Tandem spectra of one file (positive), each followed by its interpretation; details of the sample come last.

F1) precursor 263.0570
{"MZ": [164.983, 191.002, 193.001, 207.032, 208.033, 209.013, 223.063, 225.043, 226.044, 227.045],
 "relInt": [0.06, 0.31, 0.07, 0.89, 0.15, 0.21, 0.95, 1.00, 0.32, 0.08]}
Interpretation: Reads as siloxane background ion. Estimated probability 0.95. RT = 4.7 min

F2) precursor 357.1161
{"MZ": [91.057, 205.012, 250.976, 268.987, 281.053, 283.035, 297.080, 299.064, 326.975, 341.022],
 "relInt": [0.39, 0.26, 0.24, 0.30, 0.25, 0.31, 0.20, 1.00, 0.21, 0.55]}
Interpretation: No confident match or formula. RT = 4.7 min

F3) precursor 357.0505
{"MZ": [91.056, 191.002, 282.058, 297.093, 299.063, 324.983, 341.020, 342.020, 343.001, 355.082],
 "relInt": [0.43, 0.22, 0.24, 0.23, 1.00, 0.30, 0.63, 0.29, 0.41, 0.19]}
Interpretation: No annotation. RT = 4.7 min

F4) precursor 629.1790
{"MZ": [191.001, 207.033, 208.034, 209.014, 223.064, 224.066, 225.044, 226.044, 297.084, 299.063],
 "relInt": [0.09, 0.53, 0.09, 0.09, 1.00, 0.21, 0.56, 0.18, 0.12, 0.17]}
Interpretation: Reads as siloxane background ion. Estimated probability 0.95. RT = 4.7 min

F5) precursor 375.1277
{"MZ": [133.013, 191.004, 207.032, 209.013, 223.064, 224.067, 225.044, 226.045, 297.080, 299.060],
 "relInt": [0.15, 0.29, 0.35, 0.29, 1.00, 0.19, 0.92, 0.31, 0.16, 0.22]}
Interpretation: Precursor loses C6H6 to 297.080. RT = 4.7 min

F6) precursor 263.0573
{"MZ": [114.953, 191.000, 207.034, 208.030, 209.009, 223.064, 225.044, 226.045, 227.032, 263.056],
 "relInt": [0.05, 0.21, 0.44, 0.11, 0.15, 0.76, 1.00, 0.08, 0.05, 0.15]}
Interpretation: Reads as siloxane background ion. Estimated probability 0.95. RT = 4.7 min

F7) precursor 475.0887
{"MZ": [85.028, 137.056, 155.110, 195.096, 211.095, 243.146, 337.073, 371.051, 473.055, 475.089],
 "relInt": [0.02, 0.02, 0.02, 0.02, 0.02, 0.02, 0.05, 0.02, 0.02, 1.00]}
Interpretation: Low-mass fragments fit 85.028 C4H5O2+. RT = 4.7 min

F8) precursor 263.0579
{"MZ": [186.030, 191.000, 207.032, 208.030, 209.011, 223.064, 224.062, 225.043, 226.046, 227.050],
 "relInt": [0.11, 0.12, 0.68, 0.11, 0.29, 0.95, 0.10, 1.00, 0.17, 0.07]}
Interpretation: Reads as siloxane background ion. Estimated probability 0.95. RT = 4.7 min

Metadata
Source: Eggerthella lenta
Instrument: maXis
Preparation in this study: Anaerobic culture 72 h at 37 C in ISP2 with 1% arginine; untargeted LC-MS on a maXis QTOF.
Setting: anaerobic, 37 C
Time: 72 h
Medium: ISP2 with 1% arginine
Strain: A2
Method: maXis
Project: UCSF E lenta cultures of 30 isolates
Tags: culture
Repository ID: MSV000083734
